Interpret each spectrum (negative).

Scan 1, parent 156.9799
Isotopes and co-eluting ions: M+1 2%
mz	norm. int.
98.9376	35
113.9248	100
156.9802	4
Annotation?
Reads as inorganic or metal-containing ion. Estimated probability 0.80. RT = 19.4 min Energy setting: 21.5.

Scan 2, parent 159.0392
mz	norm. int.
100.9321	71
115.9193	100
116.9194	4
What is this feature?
Reads as inorganic or metal-containing ion. Estimated probability 0.80. The spectrum may be mixed. RT = 19.4 min Energy setting: 21.5.

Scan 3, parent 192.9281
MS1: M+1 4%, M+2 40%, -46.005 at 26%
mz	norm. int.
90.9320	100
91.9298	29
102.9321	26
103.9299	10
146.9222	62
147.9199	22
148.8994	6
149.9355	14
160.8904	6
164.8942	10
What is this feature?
Reads as inorganic or metal-containing ion. Estimated probability 0.80. RT = 19.3 min Energy setting: 21.5.

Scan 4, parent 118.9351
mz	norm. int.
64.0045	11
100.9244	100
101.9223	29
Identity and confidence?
Reads as inorganic or metal-containing ion. This scan alone may not settle the call. Estimated probability 0.78. The spectrum may be mixed. RT = 19.4 min Energy setting: 21.5.

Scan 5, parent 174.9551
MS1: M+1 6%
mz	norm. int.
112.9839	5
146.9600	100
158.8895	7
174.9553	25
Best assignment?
Reads as inorganic or metal-containing ion. This scan alone may not settle the call. Estimated probability 0.78. RT = 19.4 min Energy setting: 21.5.

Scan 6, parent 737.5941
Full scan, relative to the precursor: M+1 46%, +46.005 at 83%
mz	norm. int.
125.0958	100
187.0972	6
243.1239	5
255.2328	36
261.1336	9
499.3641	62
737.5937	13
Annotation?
Composition C44H81O8-; not identified further. RT = 19.4 min Energy setting: 21.5.

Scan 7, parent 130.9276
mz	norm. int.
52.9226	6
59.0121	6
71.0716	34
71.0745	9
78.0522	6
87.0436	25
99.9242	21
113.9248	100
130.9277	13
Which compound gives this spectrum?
Reads as inorganic or metal-containing ion. Estimated probability 0.80. RT = 19.4 min Energy setting: 21.5.

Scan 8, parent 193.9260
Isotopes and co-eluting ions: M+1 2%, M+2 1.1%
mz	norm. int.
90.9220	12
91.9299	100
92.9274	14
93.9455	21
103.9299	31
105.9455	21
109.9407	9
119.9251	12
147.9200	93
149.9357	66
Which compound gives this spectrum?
Reads as inorganic or metal-containing ion. Estimated probability 0.80. RT = 19.3 min Energy setting: 21.5.

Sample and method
Organism or sample type: Solanum lycopersicum
Instrument: Thermo Q Exactive Plus Orbitrap
Material: roots
Extract: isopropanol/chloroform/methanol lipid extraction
Treatment: control (no waterlogging)
Strain: Moneymaker
Method: C30 reversed phase, negative mode
Data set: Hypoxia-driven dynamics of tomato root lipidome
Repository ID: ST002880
